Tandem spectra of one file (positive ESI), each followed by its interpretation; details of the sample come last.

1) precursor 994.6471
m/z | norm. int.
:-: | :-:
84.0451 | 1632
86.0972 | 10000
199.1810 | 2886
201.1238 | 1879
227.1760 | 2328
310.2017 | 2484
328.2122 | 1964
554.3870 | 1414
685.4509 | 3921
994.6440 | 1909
Ion C50H88N7O13+, likely [M+H]+ of C50H87N7O13; structure open. Confidence 0.93. Elutes at 17.0 min.
Candidates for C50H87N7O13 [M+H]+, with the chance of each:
  0.23 CCCCCCCCCC1CC(=O)NC(CCC(=O)O)C(=O)NC(CC(C)C)C(=O)NC(CC(C)C)C(=O)NC(C(C)C)C(=O)NC(CC(=O)O)C(=O)NC(CC(C)C)C(=O)NC(CC(C)C)C(=O)O1
  0.20 Lipopeptide NO, CC(C)CCCCCCC1CC(=O)NC(CCC(=O)O)C(=O)NC(CC(C)C)C(=O)NC(CC(C)C)C(=O)NC(C(C)C)C(=O)NC(CC(=O)O)C(=O)NC(CC(C)C)C(=O)NC(CC(C)C)C(=O)O1
  0.57 something else
Peak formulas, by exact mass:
  994.6440 precursor
  554.3870 C34H52NO5+
  310.2017 C17H28NO4+
  227.1760 C12H23N2O2+
  201.1238 C9H17N2O3+
  199.1810 C11H23N2O+
  86.0972 C5H12N+
  84.0451 C4H6NO+

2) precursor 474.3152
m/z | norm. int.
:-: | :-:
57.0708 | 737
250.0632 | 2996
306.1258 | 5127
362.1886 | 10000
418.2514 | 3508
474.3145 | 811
Tentative composition C28H45NO3P+. Confidence 0.72. Elutes at 17.0 min.
Candidates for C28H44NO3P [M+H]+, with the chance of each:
  0.18 CC(C)(C)c1ccc(OP(N)(=O)Oc2ccc(C(C)(C)C)cc2C(C)(C)C)c(C(C)(C)C)c1 (in silico)
  0.82 something else
Peak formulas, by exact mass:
  474.3145 precursor
  418.2514 C24H37NO3P+ (C4H8 lost)
  362.1886 C20H29NO3P+
  306.1258 C16H21NO3P+
  250.0632 C12H13NO3P+
  57.0708 C4H9+

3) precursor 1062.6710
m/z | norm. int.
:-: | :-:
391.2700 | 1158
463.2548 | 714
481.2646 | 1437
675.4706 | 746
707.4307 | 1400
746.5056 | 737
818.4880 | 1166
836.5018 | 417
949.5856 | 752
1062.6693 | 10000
[M+Na]+ of C52H93N7O14; a weak lead is CC(C)CCCCCCCCC(O)CC(=O)NC(CCC(=O)O)C(=O)NC(CC(C)C)C(=O)NC(CC(C)C)C(=O)NC(C(=O)NC(CC(=O)O)C(=O)NC(CC(C)C)C(=O)NC(CC(C)C)C(=O)O)C(C)C or something close to it. Confidence 0.50. Elutes at 17.1 min.
Peak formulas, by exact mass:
  1062.6693 precursor
  949.5856 C46H82N6NaO13+

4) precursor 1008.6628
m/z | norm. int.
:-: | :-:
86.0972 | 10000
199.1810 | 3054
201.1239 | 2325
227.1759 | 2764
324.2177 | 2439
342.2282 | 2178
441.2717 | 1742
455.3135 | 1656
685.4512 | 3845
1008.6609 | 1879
Ion C51H90N7O13+, likely [M+H]+ of C51H89N7O13; structure open. Likely class: Peptidomimetics. Confidence 0.98. Elutes at 17.1 min.
Candidates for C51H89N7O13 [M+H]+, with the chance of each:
  0.30 Surfactin A, CC(C)CCCCCCCC1CC(=O)NC(CCC(=O)O)C(=O)NC(CC(C)C)C(=O)NC(CC(C)C)C(=O)NC(C(C)C)C(=O)NC(CC(=O)O)C(=O)NC(CC(C)C)C(=O)NC(CC(C)C)C(=O)O1
  0.16 CCC(C)CCCCCCC1CC(=O)NC(CCC(=O)O)C(=O)NC(CC(C)C)C(=O)NC(CC(C)C)C(=O)NC(C(C)C)C(=O)NC(CC(=O)O)C(=O)NC(CC(C)C)C(=O)NC(C(C)CC)C(=O)O1
  0.16 CCC(C)CCCCCCC1CC(=O)NC(CCC(=O)O)C(=O)NC(CC(C)C)C(=O)NC(CC(C)C)C(=O)NC(C(C)C)C(=O)NC(CC(=O)O)C(=O)NC(CC(C)C)C(=O)NC(CC(C)C)C(=O)O1
  0.13 CCC(C)C1NC(=O)C(CC(C)C)NC(=O)C(CC(=O)O)NC(=O)C(C(C)C)NC(=O)C(CC(C)C)NC(=O)C(CC(C)C)NC(=O)C(CCC(=O)O)NC(=O)CC(CCCCCCCC(C)C)OC1=O
  0.25 something else
Peak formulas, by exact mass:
  1008.6609 precursor
  342.2282 C18H32NO5+
  324.2177 C18H30NO4+
  227.1759 C12H23N2O2+
  201.1239 C9H17N2O3+
  199.1810 C11H23N2O+
  86.0972 C5H12N+

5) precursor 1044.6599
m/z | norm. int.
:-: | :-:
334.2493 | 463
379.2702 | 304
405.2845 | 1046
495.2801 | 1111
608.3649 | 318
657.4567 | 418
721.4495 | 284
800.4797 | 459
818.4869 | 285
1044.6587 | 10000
[M+Na]+ of C52H91N7O13; a weak lead is [Ile4]Surfactin, CCC(C)C1NC(=O)C(CC(C)C)NC(=O)C(CC(C)C)NC(=O)C(CCC(=O)O)NC(=O)CC(CCCCCCCC(C)C)OC(=O)C(CC(C)C)NC(=O)C(CC(C)C)NC(=O)C(CC(=O)O)NC1=O or something close to it. Confidence 0.53. Elutes at 17.2 min.
Candidates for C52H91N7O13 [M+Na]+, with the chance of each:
  0.05 CCC(C)C1NC(=O)C(CC(C)C)NC(=O)C(CC(=O)O)NC(=O)C(C(C)C)NC(=O)C(CC(C)C)NC(=O)C(CC(C)C)NC(=O)C(CCC(=O)O)NC(=O)CC(CCCCCCCCC(C)C)OC1=O
  0.05 CCC(C)C1NC(=O)C(CC(C)C)NC(=O)C(CC(=O)O)NC(=O)C(CC(C)C)NC(=O)C(CC(C)C)NC(=O)C(CC(C)C)NC(=O)C(CCC(=O)O)NC(=O)CC(CCCCCCCC(C)C)OC1=O (in silico)
  0.04 [Ile4]Surfactin, CCC(C)C1NC(=O)C(CC(C)C)NC(=O)C(CC(C)C)NC(=O)C(CCC(=O)O)NC(=O)CC(CCCCCCCC(C)C)OC(=O)C(CC(C)C)NC(=O)C(CC(C)C)NC(=O)C(CC(=O)O)NC1=O
  0.04 [Ile2,4,7]Surfactin, CCC(C)C1NC(=O)C(CC(C)C)NC(=O)C(C(C)CC)NC(=O)C(CCC(=O)O)NC(=O)CC(CCCCCCCC(C)C)OC(=O)C(C(C)CC)NC(=O)C(CC(C)C)NC(=O)C(CC(=O)O)NC1=O
  0.03 CCC(C)C1NC(=O)C(CC(C)C)NC(=O)C(CC(C)C)NC(=O)C(CCC(=O)O)NC(=O)CC(CCCCCCCC(C)C)OC(=O)C(C(C)CC)NC(=O)C(CC(C)C)NC(=O)C(CC(=O)O)NC1=O (in silico)
  0.79 something else
Peak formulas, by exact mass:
  1044.6587 precursor
  818.4869 C35H69N7NaO13+

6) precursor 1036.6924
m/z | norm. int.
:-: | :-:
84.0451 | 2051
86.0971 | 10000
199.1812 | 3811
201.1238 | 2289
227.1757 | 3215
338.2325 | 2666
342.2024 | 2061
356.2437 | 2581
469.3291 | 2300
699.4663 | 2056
[M+H]+ of C53H93N7O13; a weak lead is Pumilacidin B, CC(C)CCCCCCCCCC1CC(=O)NC(CCC(=O)O)C(=O)NC(CC(C)C)C(=O)NC(CC(C)C)C(=O)NC(CC(C)C)C(=O)NC(CC(=O)O)C(=O)NC(CC(C)C)C(=O)NC(C(C)C)C(=O)O1 or something close to it. Likely class: Peptidomimetics. Confidence 0.52. Elutes at 17.4 min.
Peak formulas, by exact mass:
  356.2437 C19H34NO5+
  342.2024 C14H26N6O4+•
  338.2325 C17H30N4O3+•
  227.1757 C12H23N2O2+
  201.1238 C9H17N2O3+
  199.1812 C11H23N2O+
  86.0971 C5H12N+
  84.0451 C4H6NO+

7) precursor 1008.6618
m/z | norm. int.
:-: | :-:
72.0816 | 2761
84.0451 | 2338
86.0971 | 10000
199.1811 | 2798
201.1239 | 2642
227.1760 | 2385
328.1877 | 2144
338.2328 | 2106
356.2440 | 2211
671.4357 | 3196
Ion C51H90N7O13+, likely [M+H]+ of C51H89N7O13; structure open. Likely class: Peptidomimetics. Confidence 0.98. Elutes at 17.5 min.
Candidates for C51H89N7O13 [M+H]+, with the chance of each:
  0.27 CC(C)CCCCCCCCC1CC(=O)NC(CCC(=O)O)C(=O)NC(CC(C)C)C(=O)NC(CC(C)C)C(=O)NC(C(C)C)C(=O)NC(CC(=O)O)C(=O)NC(CC(C)C)C(=O)NC(C(C)C)C(=O)O1
  0.05 CCCCCCCCCCCC1CC(=O)NC(CCC(=O)O)C(=O)NC(CC(C)C)C(=O)NC(CC(C)C)C(=O)NC(C(C)C)C(=O)NC(CC(=O)O)C(=O)NC(CC(C)C)C(=O)NC(C(C)C)C(=O)O1 (in silico)
  0.04 CCC(C)CCCCCCCC1CC(=O)NC(CCC(=O)O)C(=O)NC(CC(C)C)C(=O)NC(CC(C)C)C(=O)NC(C(C)C)C(=O)NC(CC(=O)O)C(=O)NC(CC(C)C)C(=O)NC(C(C)C)C(=O)O1
  0.64 something else
Peak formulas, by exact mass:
  356.2440 C19H34NO5+
  338.2328 C17H30N4O3+•
  328.1877 C15H26N3O5+
  227.1760 C12H23N2O2+
  201.1239 C9H17N2O3+
  199.1811 C11H23N2O+
  86.0971 C5H12N+
  84.0451 C4H6NO+
  72.0816 C4H10N+

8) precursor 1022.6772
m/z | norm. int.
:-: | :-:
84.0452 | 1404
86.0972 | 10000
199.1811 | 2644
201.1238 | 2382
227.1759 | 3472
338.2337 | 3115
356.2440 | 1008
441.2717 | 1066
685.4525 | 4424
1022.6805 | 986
Ion C52H92N7O13+, likely [M+H]+ of C52H91N7O13; structure open. Likely class: Peptidomimetics. Confidence 0.91. Elutes at 17.6 min.
Candidates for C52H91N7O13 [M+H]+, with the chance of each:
  0.30 Surfactin B, CC(C)CCCCCCCCC1CC(=O)NC(CCC(=O)O)C(=O)NC(CC(C)C)C(=O)NC(CC(C)C)C(=O)NC(C(C)C)C(=O)NC(CC(=O)O)C(=O)NC(CC(C)C)C(=O)NC(CC(C)C)C(=O)O1
  0.13 CCC(C)CCCCCCCC1CC(=O)NC(CCC(=O)O)C(=O)NC(CC(C)C)C(=O)NC(CC(C)C)C(=O)NC(C(C)C)C(=O)NC(CC(=O)O)C(=O)NC(CC(C)C)C(=O)NC(CC(C)C)C(=O)O1
  0.12 CCC(C)C1NC(=O)C(CC(C)C)NC(=O)C(CC(=O)O)NC(=O)C(C(C)C)NC(=O)C(CC(C)C)NC(=O)C(CC(C)C)NC(=O)C(CCC(=O)O)NC(=O)CC(CCCCCCCCC(C)C)OC1=O
  0.10 Surfactin, CCCCCCCCCCCC1CC(=O)NC(CCC(=O)O)C(=O)NC(CC(C)C)C(=O)NC(CC(C)C)C(=O)NC(C(C)C)C(=O)NC(CC(=O)O)C(=O)NC(CC(C)C)C(=O)NC(CC(C)C)C(=O)O1
  0.35 something else
Peak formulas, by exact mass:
  1022.6805 precursor
  356.2440 C19H34NO5+
  338.2337 C19H32NO4+
  227.1759 C12H23N2O2+
  201.1238 C9H17N2O3+
  199.1811 C11H23N2O+
  86.0972 C5H12N+
  84.0452 C4H6NO+

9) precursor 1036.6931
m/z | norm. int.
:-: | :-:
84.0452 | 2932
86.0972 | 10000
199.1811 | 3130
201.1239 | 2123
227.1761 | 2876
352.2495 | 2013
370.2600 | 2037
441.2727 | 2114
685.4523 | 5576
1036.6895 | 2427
[M+H]+ of C53H93N7O13; a weak lead is CCC(C)CCCCCCCC1CC(=O)NC(CCC(=O)OC)C(=O)NC(CC(C)C)C(=O)NC(CC(C)C)C(=O)NC(C(C)C)C(=O)NC(CC(=O)O)C(=O)NC(CC(C)C)C(=O)NC(CC(C)C)C(=O)O1 or something close to it. Likely class: Peptidomimetics. Confidence 0.52. Elutes at 17.8 min.
Peak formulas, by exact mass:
  1036.6895 precursor
  441.2727 C21H37N4O6+
  370.2600 C20H36NO5+
  352.2495 C20H34NO4+
  227.1761 C12H23N2O2+
  201.1239 C9H17N2O3+
  199.1811 C11H23N2O+
  86.0972 C5H12N+
  84.0452 C4H6NO+

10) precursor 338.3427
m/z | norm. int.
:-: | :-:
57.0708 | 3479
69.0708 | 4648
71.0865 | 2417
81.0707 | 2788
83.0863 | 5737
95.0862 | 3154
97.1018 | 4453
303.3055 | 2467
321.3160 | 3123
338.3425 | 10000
Ion C22H44NO+, likely [M+H]+ of C22H43NO; structure open. Likely class: Fatty Acyls. Confidence 0.95. Elutes at 17.9 min.
Peak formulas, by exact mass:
  338.3425 precursor
  321.3160 C22H41O+ (NH3 lost)
  303.3055 C22H39+ (H2O + NH3 lost)
  97.1018 C7H13+
  95.0862 C7H11+
  83.0863 C6H11+
  81.0707 C6H9+
  71.0865 C5H11+
  69.0708 C5H9+
  57.0708 C4H9+

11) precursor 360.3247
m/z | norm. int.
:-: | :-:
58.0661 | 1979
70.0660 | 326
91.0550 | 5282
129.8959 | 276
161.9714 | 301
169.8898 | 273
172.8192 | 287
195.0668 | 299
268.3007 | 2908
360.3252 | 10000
Tentatively the lipid FA 22:1 amide (C22H43NO, [M+Na]+). This ion alone may not settle the call. Confidence 0.91. Elutes at 17.9 min.
Peak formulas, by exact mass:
  360.3252 precursor
  268.3007 C18H38N+ (C4H5NaO lost)
  91.0550 C7H7+
  70.0660 C4H8N+
  58.0661 C3H8N+

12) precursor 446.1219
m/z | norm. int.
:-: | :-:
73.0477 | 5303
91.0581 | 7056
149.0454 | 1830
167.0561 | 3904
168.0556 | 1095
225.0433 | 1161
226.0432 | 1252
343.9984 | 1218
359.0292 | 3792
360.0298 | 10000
Likely siloxane background ion. Confidence 0.95. Elutes at 18.0 min.

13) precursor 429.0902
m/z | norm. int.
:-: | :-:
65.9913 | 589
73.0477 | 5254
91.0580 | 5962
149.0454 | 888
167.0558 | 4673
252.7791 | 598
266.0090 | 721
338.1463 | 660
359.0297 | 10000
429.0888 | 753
Likely siloxane background ion. Confidence 0.95. Elutes at 18.0 min.

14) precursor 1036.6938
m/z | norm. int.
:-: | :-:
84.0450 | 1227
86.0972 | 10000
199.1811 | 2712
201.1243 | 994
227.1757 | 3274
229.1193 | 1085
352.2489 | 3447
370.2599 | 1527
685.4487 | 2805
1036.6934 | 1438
Ion C53H94N7O13+, likely [M+H]+ of C53H93N7O13; structure open. Likely class: Peptidomimetics. Confidence 0.94. Elutes at 18.1 min.
Candidates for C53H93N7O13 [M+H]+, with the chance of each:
  0.30 Surfactin C, CC(C)CCCCCCCCCC1CC(O)=NC(CCC(=O)O)C(O)=NC(CC(C)C)C(O)=NC(CC(C)C)C(O)=NC(C(C)C)C(O)=NC(CC(=O)O)C(O)=NC(CC(C)C)C(O)=NC(CC(C)C)C(=O)O1
  0.15 CCCCCCCCCCCCC1CC(=O)NC(CCC(=O)O)C(=O)NC(CC(C)C)C(=O)NC(CC(C)C)C(=O)NC(C(C)C)C(=O)NC(CC(=O)O)C(=O)NC(CC(C)C)C(=O)NC(CC(C)C)C(=O)O1
  0.07 CC(C)CCCCCCCCCCC1OC(=O)C(CC(C)C)NC(=O)C(CC(C)C)NC(=O)C(CC(=O)O)NC(=O)C(C(C)C)NC(=O)C(CC(C)C)NC(=O)C(CC(C)C)NC(=O)C(CCC(=O)O)NC1=O
  0.06 CCC(C)CCCCCCCCC1CC(O)=NC(CCC(=O)O)C(O)=NC(CC(C)C)C(O)=NC(CC(C)C)C(O)=NC(C(C)C)C(O)=NC(CC(=O)O)C(O)=NC(CC(C)C)C(O)=NC(CC(C)C)C(=O)O1
  0.05 CCC(C)CCCCCCCCC1CC(=O)NC(CCC(=O)O)C(=O)NC(CC(C)C)C(=O)NC(CC(C)C)C(=O)NC(C(C)C)C(=O)NC(CC(=O)O)C(=O)NC(CC(C)C)C(=O)NC(C(C)CC)C(=O)O1
  0.37 something else
Peak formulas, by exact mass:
  1036.6934 precursor
  370.2599 C20H36NO5+
  352.2489 C20H34NO4+
  229.1193 C10H17N2O4+
  227.1757 C12H23N2O2+
  201.1243 C9H17N2O3+
  199.1811 C11H23N2O+
  86.0972 C5H12N+
  84.0450 C4H6NO+

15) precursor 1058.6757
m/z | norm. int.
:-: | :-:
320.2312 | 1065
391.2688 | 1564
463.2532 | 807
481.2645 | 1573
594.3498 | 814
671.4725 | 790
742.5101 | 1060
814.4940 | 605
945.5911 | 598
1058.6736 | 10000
Ion C53H93N7NaO13+, likely [M+Na]+ of C53H93N7O13; structure open. Confidence 0.97. Elutes at 18.4 min.
Candidates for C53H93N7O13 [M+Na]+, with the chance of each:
  0.30 Surfactin C, CC(C)CCCCCCCCCC1CC(O)=NC(CCC(=O)O)C(O)=NC(CC(C)C)C(O)=NC(CC(C)C)C(O)=NC(C(C)C)C(O)=NC(CC(=O)O)C(O)=NC(CC(C)C)C(O)=NC(CC(C)C)C(=O)O1
  0.10 CC(C)CCCCCCCCCCC1OC(=O)C(CC(C)C)NC(=O)C(CC(C)C)NC(=O)C(CC(=O)O)NC(=O)C(C(C)C)NC(=O)C(CC(C)C)NC(=O)C(CC(C)C)NC(=O)C(CCC(=O)O)NC1=O
  0.10 CCCCCCCCCCCCC1CC(=O)NC(CCC(=O)O)C(=O)NC(CC(C)C)C(=O)NC(CC(C)C)C(=O)NC(C(C)C)C(=O)NC(CC(=O)O)C(=O)NC(CC(C)C)C(=O)NC(CC(C)C)C(=O)O1
  0.06 CCC(C)CCCCCCCCC1CC(O)=NC(CCC(=O)O)C(O)=NC(CC(C)C)C(O)=NC(CC(C)C)C(O)=NC(C(C)C)C(O)=NC(CC(=O)O)C(O)=NC(CC(C)C)C(O)=NC(CC(C)C)C(=O)O1
  0.06 CCC(C)CCCCCCCCC1CC(=O)NC(CCC(=O)O)C(=O)NC(CC(C)C)C(=O)NC(CC(C)C)C(=O)NC(C(C)C)C(=O)NC(CC(=O)O)C(=O)NC(CC(C)C)C(=O)NC(C(C)CC)C(=O)O1
  0.38 something else
Peak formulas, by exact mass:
  1058.6736 precursor
  945.5911 C47H82N6NaO12+

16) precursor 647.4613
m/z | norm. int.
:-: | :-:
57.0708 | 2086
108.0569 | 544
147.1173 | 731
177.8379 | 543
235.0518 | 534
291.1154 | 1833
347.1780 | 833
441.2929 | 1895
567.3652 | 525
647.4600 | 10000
Ion C42H64O3P+, likely [M+H]+ of C42H63O3P; structure open. Likely class: Benzene and substituted derivatives. This scan alone may not settle the call. Confidence 0.90. Elutes at 18.6 min.
Candidates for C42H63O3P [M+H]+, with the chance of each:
  0.30 Irgafos 168, CC(C)(C)c1ccc(OP(Oc2ccc(C(C)(C)C)cc2C(C)(C)C)Oc2ccc(C(C)(C)C)cc2C(C)(C)C)c(C(C)(C)C)c1
  0.06 tris(3,5-ditert-butylphenyl) phosphite, CC(C)(C)c1cc(OP(Oc2cc(C(C)(C)C)cc(C(C)(C)C)c2)Oc2cc(C(C)(C)C)cc(C(C)(C)C)c2)cc(C(C)(C)C)c1
  0.64 something else
Peak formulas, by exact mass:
  647.4600 precursor
  347.1780 C20H28O3P+
  291.1154 C16H20O3P+
  235.0518 C12H12O3P+
  147.1173 C11H15+
  57.0708 C4H9+

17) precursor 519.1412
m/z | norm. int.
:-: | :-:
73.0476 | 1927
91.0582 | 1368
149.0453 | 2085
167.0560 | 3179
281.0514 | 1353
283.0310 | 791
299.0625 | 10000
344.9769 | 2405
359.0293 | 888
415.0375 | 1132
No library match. No formula scored well. Fragments with one fitting formula: 149.0453 C5H9O5+. Elutes at 18.7 min.

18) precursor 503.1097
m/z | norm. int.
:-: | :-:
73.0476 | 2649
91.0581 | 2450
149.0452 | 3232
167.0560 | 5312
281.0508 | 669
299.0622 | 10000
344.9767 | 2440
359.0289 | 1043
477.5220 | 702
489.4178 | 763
Likely siloxane background ion. Confidence 0.95. Elutes at 18.7 min.

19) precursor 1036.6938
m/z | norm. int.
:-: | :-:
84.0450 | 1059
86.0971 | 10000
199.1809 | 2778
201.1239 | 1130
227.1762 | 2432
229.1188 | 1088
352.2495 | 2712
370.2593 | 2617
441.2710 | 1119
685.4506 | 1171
Ion C53H94N7O13+, likely [M+H]+ of C53H93N7O13; structure open. Likely class: Peptidomimetics. Confidence 0.96. Elutes at 18.8 min.
Candidates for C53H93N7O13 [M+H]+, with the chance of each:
  0.30 Surfactin C, CC(C)CCCCCCCCCC1CC(O)=NC(CCC(=O)O)C(O)=NC(CC(C)C)C(O)=NC(CC(C)C)C(O)=NC(C(C)C)C(O)=NC(CC(=O)O)C(O)=NC(CC(C)C)C(O)=NC(CC(C)C)C(=O)O1
  0.15 CCCCCCCCCCCCC1CC(=O)NC(CCC(=O)O)C(=O)NC(CC(C)C)C(=O)NC(CC(C)C)C(=O)NC(C(C)C)C(=O)NC(CC(=O)O)C(=O)NC(CC(C)C)C(=O)NC(CC(C)C)C(=O)O1
  0.07 CC(C)CCCCCCCCCCC1OC(=O)C(CC(C)C)NC(=O)C(CC(C)C)NC(=O)C(CC(=O)O)NC(=O)C(C(C)C)NC(=O)C(CC(C)C)NC(=O)C(CC(C)C)NC(=O)C(CCC(=O)O)NC1=O
  0.06 CCC(C)CCCCCCCCC1CC(O)=NC(CCC(=O)O)C(O)=NC(CC(C)C)C(O)=NC(CC(C)C)C(O)=NC(C(C)C)C(O)=NC(CC(=O)O)C(O)=NC(CC(C)C)C(O)=NC(CC(C)C)C(=O)O1
  0.05 CCC(C)CCCCCCCCC1CC(=O)NC(CCC(=O)O)C(=O)NC(CC(C)C)C(=O)NC(CC(C)C)C(=O)NC(C(C)C)C(=O)NC(CC(=O)O)C(=O)NC(CC(C)C)C(=O)NC(C(C)CC)C(=O)O1
  0.37 something else
Peak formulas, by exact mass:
  441.2710 C20H41O10+
  370.2593 C20H36NO5+
  352.2495 C20H34NO4+
  229.1188 C10H17N2O4+
  227.1762 C12H23N2O2+
  201.1239 C9H17N2O3+
  199.1809 C11H23N2O+
  86.0971 C5H12N+
  84.0450 C4H6NO+

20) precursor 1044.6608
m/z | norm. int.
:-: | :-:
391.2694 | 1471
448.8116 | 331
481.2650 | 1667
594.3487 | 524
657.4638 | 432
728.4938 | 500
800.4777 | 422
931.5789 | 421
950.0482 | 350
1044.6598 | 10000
Likely Surfactin B, CC(C)CCCCCCCCC1CC(=O)NC(CCC(=O)O)C(=O)NC(CC(C)C)C(=O)NC(CC(C)C)C(=O)NC(C(C)C)C(=O)NC(CC(=O)O)C(=O)NC(CC(C)C)C(=O)NC(CC(C)C)C(=O)O1 or a close isomer (C52H91N7O13, [M+Na]+). Likely class: Peptidomimetics. Confidence 0.77. Elutes at 19.3 min.
Candidates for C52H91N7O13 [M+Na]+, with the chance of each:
  0.25 Surfactin B, CC(C)CCCCCCCCC1CC(=O)NC(CCC(=O)O)C(=O)NC(CC(C)C)C(=O)NC(CC(C)C)C(=O)NC(C(C)C)C(=O)NC(CC(=O)O)C(=O)NC(CC(C)C)C(=O)NC(CC(C)C)C(=O)O1
  0.10 Surfactin, CCCCCCCCCCCC1CC(=O)NC(CCC(=O)O)C(=O)NC(CC(C)C)C(=O)NC(CC(C)C)C(=O)NC(C(C)C)C(=O)NC(CC(=O)O)C(=O)NC(CC(C)C)C(=O)NC(CC(C)C)C(=O)O1
  0.05 COC(=O)CC1NC(=O)C(C(C)C)NC(=O)C(CC(C)C)NC(=O)C(CC(C)C)NC(=O)C(CCC(=O)O)NC(=O)CC(CCCCCCCCC(C)C)OC(=O)C(C(C)C)NC(=O)C(CC(C)C)NC1=O
  0.60 something else
Peak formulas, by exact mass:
  1044.6598 precursor
  657.4638 C40H62N2NaO4+

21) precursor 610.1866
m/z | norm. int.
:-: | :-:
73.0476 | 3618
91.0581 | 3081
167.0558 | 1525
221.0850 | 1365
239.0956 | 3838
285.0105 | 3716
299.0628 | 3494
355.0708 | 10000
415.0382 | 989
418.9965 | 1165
Likely siloxane background ion. Confidence 0.95. Elutes at 19.5 min.

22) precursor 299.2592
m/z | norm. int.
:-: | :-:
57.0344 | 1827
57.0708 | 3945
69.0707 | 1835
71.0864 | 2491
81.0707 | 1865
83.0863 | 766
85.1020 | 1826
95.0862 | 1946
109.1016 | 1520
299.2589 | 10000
Likely the lipid MG 15:0 (C18H36O4, [M+H-H2O]+). Confidence 0.81. Elutes at 20.5 min.
Peak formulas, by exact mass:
  299.2589 precursor
  109.1016 C8H13+
  95.0862 C7H11+
  85.1020 C6H13+
  83.0863 C6H11+
  81.0707 C6H9+
  71.0864 C5H11+
  69.0707 C5H9+
  57.0708 C4H9+
  57.0344 C3H5O+

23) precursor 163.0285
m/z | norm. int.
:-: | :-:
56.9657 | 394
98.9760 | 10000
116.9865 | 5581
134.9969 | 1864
Likely inorganic or metal-containing ion. Confidence 0.80. Elutes at 20.6 min.

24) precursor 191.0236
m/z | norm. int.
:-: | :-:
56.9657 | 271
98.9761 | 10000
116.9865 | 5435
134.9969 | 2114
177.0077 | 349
Reads as calcium adduct ion (CaC5H11O5+). Confidence 0.88. Elutes at 20.6 min.

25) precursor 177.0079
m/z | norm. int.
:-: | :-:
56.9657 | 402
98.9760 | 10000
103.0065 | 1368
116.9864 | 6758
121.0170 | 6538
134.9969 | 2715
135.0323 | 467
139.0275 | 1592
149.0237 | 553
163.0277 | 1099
Reads as calcium adduct ion (CaC5H8NO2Na+). Confidence 0.87. Elutes at 20.6 min.

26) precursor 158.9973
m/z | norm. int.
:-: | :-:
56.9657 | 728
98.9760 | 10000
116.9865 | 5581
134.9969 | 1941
Likely inorganic or metal-containing ion. Confidence 0.80. Elutes at 20.6 min.

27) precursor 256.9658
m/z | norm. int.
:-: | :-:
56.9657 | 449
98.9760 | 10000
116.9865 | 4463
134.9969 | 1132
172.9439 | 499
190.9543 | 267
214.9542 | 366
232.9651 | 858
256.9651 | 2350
Likely inorganic or metal-containing ion. Confidence 0.80. Elutes at 20.6 min.

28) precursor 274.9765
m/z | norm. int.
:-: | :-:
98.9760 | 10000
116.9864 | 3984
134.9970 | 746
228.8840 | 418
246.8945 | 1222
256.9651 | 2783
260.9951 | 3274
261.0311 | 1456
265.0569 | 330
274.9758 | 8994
Likely inorganic or metal-containing ion. Confidence 0.80. Elutes at 20.6 min.

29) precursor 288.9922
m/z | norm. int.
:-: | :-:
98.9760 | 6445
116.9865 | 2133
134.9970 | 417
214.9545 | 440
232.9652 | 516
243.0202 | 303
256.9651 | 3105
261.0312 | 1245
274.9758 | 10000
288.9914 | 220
Likely inorganic or metal-containing ion. Confidence 0.80. Elutes at 20.6 min.

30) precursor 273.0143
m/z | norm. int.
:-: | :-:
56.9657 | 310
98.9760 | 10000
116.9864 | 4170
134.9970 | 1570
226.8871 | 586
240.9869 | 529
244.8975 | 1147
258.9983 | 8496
Likely inorganic or metal-containing ion. Confidence 0.80. Elutes at 20.6 min.

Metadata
Source: Bacillus amyloliquefaciens
Instrument: Q Exactive
Study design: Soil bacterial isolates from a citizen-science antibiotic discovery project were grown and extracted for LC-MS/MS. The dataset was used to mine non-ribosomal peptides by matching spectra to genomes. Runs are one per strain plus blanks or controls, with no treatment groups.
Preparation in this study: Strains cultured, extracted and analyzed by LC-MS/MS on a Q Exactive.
Strain: GZYCT-4
Project: Tiny Earth JGI strains Batch 1
Repository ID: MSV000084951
